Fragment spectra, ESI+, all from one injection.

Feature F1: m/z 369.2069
very strong (>60%): 179.0344 [C9H7O4+]
strong (25-60%): 175.1485 [C13H19+] 121.1013 [C9H13+] 189.1653 [C14H21+] 190.1723 [C14H22+•]
medium (5-25%): 151.0395 [C8H7O3+] 163.0402 [C9H7O3+] 135.1171 [C10H15+] 191.1790 119.0862 [C9H11+] 207.0667 [C11H11O4+] 109.1021 [C8H13+] 178.0517 107.0860 [C8H11+]
-> [M+H-H2O]+ of C23H30O5; probably Stachybotrane A, CC1CCC2C(C)(C)C(O)CCC2(C)C12Cc1c(O)cc3c(c1O2)COC3=O or a near isomer. Retention time: 5.1 min.
Candidates for C23H30O5 [M+H-H2O]+, with the chance of each: Stachybotrane A, CC1CCC2C(C)(C)C(O)CCC2(C)C12Cc1c(O)cc3c(c1O2)COC3=O, p=0.36; Stachartin B, CC1CCC2C(C)(C)C(O)CCC2(C)C12Cc1c(O)cc3c(c1O2)C(=O)OC3, p=0.07; Stachybotrydial, CC1CCC2C(C)(C)C(O)CCC2(C)C12Cc1c(O)cc(C=O)c(C=O)c1O2, p=0.06; not listed, p=0.51

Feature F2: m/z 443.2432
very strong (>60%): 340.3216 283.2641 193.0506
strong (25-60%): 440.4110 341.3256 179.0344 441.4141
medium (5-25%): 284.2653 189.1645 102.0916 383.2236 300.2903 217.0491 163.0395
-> Ion formula C26H35O6+; adduct and structure open. This scan alone may not settle the call. Some main peaks are unassigned, so the spectrum may be mixed. Retention time: 5.2 min.

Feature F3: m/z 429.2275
very strong (>60%): 271.2061 [C19H27O+]
strong (25-60%): 253.1960 [C19H25+] 179.0339 [C9H7O4+] 121.1016 [C9H13+]
medium (5-25%): 413.3075 269.1913 [C19H25O+] 147.1175 [C11H15+] 157.0991 135.1176 [C10H15+] 145.1014 [C11H13+] 190.1705 189.1645 [C14H21+] 163.0392 [C9H7O3+] 107.0872
-> Ion formula C25H33O6+; adduct and structure open. This scan alone may not settle the call. Retention time: 5.2 min.
Candidates for C25H32O6 [M+H]+, with the chance of each: CC(=O)OC1CCC2(C)C(CCC(C)C23Cc2c(O)cc(C=O)c(C=O)c2O3)C1(C)C, p=0.06; Kampanol A, CC(=O)OC1CCC2(C)C3Cc4c(O)cc5c(c4OC3(C)CCC2C1(C)C)COC5=O, p=0.03; CC(=O)Oc1cc2c(c3c1CC1(O3)C(C)CCC3C(C)(C)C(O)CCC31C)COC2=O, p=0.03; not listed, p=0.88

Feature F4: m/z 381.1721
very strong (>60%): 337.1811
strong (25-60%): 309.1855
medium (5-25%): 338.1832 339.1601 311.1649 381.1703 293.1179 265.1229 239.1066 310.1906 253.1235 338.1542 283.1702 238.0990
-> Likely calcium adduct ion: CaC16H34O5Cl+. Retention time: 5.4 min.

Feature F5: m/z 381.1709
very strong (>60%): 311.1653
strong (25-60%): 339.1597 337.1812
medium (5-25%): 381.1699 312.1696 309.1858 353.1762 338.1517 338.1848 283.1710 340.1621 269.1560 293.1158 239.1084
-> Reads as metal adduct ion. Retention time: 5.4 min.

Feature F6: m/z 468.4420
very strong (>60%): 368.3537 [C23H46NO2+] 311.2956 [C20H39O2+]
strong (25-60%): 468.4427 [C29H58NO3+ precursor] 369.3569
medium (5-25%): 328.3225 [C20H42NO2+] 312.2984 102.0916 [C5H12NO+]
weak (<5%): 123.1182 [C9H15+] 329.3254 85.0653 370.3608 412.3804 184.1691
-> Tentatively CCCCCCCCCCCCCCCCCC(=O)OCCN1C(C)(C)CC(O)CC1(C)C or a related isomer (C29H57NO3, [M+H]+). Likely class: Fatty Acyls. Retention time: 5.5 min.
Candidates for C29H57NO3 [M+H]+, with the chance of each: CCCCCCCCCCCCCCCCCC(=O)OCCN1C(C)(C)CC(O)CC1(C)C, p=0.63; not listed, p=0.37

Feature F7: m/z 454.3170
very strong (>60%): 250.1085
strong (25-60%): 176.1080 [C11H14NO+] 178.1235 [C11H16NO+] 149.0968 [C10H13O+] 222.1134 [C12H16NO3+]
medium (5-25%): 204.1030 [C12H14NO2+] 136.0760 [C8H10NO+] 251.1121 151.1123 [C10H15O+] 240.1243 [C12H18NO4+] 194.1187 [C11H16NO2+] 154.0876 [C8H12NO2+]
weak (<5%): 177.1110 167.1070 [C10H15O2+]
-> Best ion formula, uncertain: C25H44NO6+. Another ion of the same compound would help confirm this. Retention time: 5.9 min.

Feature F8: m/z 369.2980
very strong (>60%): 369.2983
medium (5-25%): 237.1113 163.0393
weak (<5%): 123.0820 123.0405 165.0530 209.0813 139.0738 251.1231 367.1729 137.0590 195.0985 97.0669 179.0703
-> No confident formula. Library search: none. Retention time: 6.1 min.

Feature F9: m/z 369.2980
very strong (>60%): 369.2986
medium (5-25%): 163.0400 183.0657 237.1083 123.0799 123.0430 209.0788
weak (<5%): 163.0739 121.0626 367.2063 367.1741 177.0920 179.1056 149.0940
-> No confident formula. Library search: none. Retention time: 6.1 min.

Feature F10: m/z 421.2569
very strong (>60%): 153.0549 [C8H9O3+] 421.2566 [C22H38NaO6+ precursor] 171.0659 [C8H11O4+]
strong (25-60%): 125.0601 [C7H9O2+]
medium (5-25%): 361.2360 [C20H34NaO4+ (loss of C2H4O2)] 135.0444 [C8H7O2+] 309.1291 227.1264 [C10H20NaO4+] 154.0586 172.0700 380.3839 310.1342
weak (<5%): 249.1108 [C12H18NaO4+] 177.0884 [C9H14NaO2+]
-> Best ion formula, uncertain: C22H38NaO6+. Retention time: 6.1 min.

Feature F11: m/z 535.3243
very strong (>60%): 535.3239 [C28H48NaO8+ precursor]
medium (5-25%): 479.2624 [C24H40NaO8+ (loss of C4H8)]
weak (<5%): 123.0425 236.1316 480.2678 533.3761 193.0819 137.0570 [C6H10NaO2+] 532.3770 255.1189 277.1419 [C14H22NaO4+] 151.0741 [C7H12NaO2+] 237.1091 213.0760 [C10H13O5+]
-> Best ion formula, uncertain: C28H48NaO8+. Another ion of the same compound would help confirm this. Retention time: 6.4 min.

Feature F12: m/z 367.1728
very strong (>60%): 237.1087 123.0415 177.0889 [C9H14NaO2+]
strong (25-60%): 181.0850 [C8H14NaO3+] 123.0800 [C8H11O+] 209.0786 [C9H14NaO4+] 137.0583 [C6H10NaO2+] 367.1726 183.0646 365.1924 179.0705 [C10H11O3+] 293.1407 193.0826 121.0625 [C6H10NaO+]
-> Best ion formula, uncertain: C17H28NaO7+. This spectrum alone may not be enough to confirm it. Retention time: 6.5 min.

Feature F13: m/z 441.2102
very strong (>60%): 123.0426
strong (25-60%): 197.0793 [C8H14NaO4+] 267.1221 [C12H20NaO5+] 209.0800 [C9H14NaO4+] 137.0576 [C6H10NaO2+] 193.0831 295.1555 [C16H23O5+] 237.1091 195.1001 [C9H16NaO3+] 311.1433 255.1223 121.0614 181.0831 [C8H14NaO3+] 251.1267 [C12H20NaO4+]
-> C20H34NaO9+; most likely C20H34O9 as [M+Na]+. No structure assigned. This scan alone may not settle the call. Retention time: 6.5 min.

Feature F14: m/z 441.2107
very strong (>60%): 123.0421
strong (25-60%): 237.1116 255.1220 [C11H20NaO5+] 197.0792 [C8H14NaO4+] 181.0833 [C8H14NaO3+] 137.0578 [C6H10NaO2+] 179.0688 [C8H12NaO3+] 251.1250 209.0793 [C9H14NaO4+] 267.1214 [C12H20NaO5+]
medium (5-25%): 179.1053 [C9H16NaO2+] 123.0793 [C6H12NaO+] 183.0674 121.0646 [C8H9O+]
-> C20H34NaO9+; most likely C20H34O9 as [M+Na]+. No structure assigned. This scan alone may not settle the call. Retention time: 6.5 min.

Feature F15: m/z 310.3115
very strong (>60%): 310.3120 [C20H40NO+ precursor]
strong (25-60%): 72.0451 [C3H6NO+]
medium (5-25%): 142.1241 114.0921 [C6H12NO+] 181.0865 251.1268 128.1077 [C7H14NO+] 100.0764 [C5H10NO+] 123.0799 [C8H11O+] 95.0497 [C6H7O+] 121.0638 123.0438 156.1395 [C9H18NO+] 137.0934
-> Best ion formula, uncertain: C20H40NO+. Retention time: 6.5 min.

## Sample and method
Species: Acremonium psammosporum
MS platform: impact HD
Preparation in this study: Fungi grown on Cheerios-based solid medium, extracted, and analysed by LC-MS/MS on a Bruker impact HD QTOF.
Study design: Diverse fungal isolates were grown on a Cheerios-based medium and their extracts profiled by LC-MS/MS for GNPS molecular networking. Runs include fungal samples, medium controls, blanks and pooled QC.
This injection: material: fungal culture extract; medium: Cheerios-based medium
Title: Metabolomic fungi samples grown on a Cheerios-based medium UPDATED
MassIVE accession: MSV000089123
